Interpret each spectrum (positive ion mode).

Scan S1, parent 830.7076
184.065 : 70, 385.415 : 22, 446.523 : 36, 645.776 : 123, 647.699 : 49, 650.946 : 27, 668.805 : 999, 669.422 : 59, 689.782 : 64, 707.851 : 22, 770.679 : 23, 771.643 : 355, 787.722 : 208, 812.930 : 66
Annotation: Best ion formula, uncertain: C47H97N3O6P+. This ion alone may not settle the call. Much of the strong signal is not assigned to this ion. It comes off at 3782 s.

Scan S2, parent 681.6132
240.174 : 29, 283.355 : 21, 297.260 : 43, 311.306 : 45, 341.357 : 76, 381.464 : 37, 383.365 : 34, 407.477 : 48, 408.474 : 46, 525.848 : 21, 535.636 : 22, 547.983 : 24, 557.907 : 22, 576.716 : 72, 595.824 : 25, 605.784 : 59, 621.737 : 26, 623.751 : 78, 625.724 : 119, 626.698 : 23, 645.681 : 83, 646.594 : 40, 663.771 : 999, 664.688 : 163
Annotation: Reads as inorganic or metal-containing ion. It comes off at 3845 s.

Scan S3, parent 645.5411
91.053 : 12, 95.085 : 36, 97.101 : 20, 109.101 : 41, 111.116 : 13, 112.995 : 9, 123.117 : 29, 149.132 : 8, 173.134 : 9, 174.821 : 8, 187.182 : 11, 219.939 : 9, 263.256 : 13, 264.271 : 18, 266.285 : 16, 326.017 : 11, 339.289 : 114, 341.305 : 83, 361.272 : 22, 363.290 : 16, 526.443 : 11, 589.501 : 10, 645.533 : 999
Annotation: By mass alone: 149.132 C11H17+, 123.117 C9H15+, 111.116 C8H15+, 109.101 C8H13+, 97.101 C7H13+, 95.085 C7H11+. It comes off at 3845 s.

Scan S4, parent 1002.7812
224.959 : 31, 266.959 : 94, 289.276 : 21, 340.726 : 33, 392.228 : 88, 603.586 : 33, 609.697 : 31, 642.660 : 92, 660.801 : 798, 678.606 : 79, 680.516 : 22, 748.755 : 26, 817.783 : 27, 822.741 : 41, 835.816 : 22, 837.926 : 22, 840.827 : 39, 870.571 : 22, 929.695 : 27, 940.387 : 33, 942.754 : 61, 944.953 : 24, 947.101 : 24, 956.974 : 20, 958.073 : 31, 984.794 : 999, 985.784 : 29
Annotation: Best ion formula, uncertain: C56H108NO13+. Much of the strong signal is not assigned to this ion. It comes off at 3887 s.

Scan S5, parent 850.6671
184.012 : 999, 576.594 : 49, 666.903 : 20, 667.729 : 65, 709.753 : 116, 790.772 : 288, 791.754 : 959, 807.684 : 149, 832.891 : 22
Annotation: Tentatively the lipid PC 42:3 (C50H94NO8P, [M+H-H2O]+). Much of the strong signal is not assigned to this ion. It comes off at 3996 s.

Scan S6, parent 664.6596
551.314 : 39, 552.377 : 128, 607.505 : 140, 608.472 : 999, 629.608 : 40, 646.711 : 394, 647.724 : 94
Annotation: Best ion formula, uncertain: C43H86NO3+. Much of the strong signal is not assigned to this ion. It comes off at 4008 s.

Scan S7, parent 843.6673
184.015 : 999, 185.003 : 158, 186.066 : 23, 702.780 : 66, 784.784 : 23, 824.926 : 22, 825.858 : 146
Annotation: Tentatively the lipid PC 40:2 (C48H92NO8P, [M+H]+). The selected precursor is its M+1 isotope peak. It comes off at 4050 s.

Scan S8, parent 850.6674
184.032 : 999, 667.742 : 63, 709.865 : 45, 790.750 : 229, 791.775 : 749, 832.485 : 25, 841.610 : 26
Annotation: Tentatively the lipid PC 42:3 (C50H94NO8P, [M+H-H2O]+). It comes off at 4061 s.

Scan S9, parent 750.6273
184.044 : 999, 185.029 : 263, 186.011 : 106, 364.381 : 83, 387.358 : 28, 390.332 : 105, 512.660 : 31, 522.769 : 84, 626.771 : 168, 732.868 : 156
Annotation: Best ion formula, uncertain: C45H84NO7+. This scan alone may not settle the call. It comes off at 4077 s.
Peak assignments: 184.044 = C4H10NO7+

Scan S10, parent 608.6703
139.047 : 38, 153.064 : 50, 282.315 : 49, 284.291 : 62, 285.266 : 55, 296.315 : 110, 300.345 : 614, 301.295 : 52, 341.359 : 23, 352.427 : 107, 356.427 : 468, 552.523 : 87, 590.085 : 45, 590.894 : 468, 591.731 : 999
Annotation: Best ion formula, uncertain: C41H86NO+. It comes off at 4142 s.

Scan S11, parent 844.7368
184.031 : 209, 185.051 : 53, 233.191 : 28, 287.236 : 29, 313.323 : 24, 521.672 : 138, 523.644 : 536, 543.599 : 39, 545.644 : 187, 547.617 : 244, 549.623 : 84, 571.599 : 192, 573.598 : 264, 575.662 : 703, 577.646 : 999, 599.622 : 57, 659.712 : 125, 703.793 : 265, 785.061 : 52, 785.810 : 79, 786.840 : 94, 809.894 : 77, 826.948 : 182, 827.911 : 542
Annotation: Best ion formula, uncertain: C53H98NO6+. It comes off at 4198 s.

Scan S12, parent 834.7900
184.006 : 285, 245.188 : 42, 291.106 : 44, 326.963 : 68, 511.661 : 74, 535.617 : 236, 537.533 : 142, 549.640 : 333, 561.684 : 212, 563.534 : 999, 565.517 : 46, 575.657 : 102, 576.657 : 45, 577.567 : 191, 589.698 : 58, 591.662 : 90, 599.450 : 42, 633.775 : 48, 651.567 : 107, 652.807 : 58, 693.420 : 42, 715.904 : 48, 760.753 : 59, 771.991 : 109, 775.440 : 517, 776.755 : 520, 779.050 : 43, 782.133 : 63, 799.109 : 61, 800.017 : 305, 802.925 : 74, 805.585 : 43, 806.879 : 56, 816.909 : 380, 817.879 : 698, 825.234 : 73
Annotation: Best ion formula, uncertain: C53H104NO5+. It comes off at 4331 s.

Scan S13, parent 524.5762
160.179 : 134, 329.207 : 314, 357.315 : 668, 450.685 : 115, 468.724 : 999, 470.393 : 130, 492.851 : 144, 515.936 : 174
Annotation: Composition C35H74NO+; not identified further. This scan alone may not settle the call. It comes off at 4366 s.

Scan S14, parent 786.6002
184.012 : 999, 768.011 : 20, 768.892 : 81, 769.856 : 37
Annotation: Best ion formula, uncertain: C44H85NO8P+. It comes off at 4435 s.

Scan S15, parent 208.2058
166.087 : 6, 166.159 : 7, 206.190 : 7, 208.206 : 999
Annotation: Composition C14H26N+; not identified further. It comes off at 4526 s.

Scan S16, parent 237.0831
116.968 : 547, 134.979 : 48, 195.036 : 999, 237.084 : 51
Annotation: Reads as calcium adduct ion (CaC8H21O3S+). It comes off at 4735 s.

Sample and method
Organism: Homo sapiens
Instrument: LTQ Orbitrap Velos
Sample: material: primary lung fibroblasts; time: 48 h; method: lipidomics LC-MS/MS, positive mode, HSS T3, LTQ Orbitrap Velos; treatment: mock infection (no virus)
Title: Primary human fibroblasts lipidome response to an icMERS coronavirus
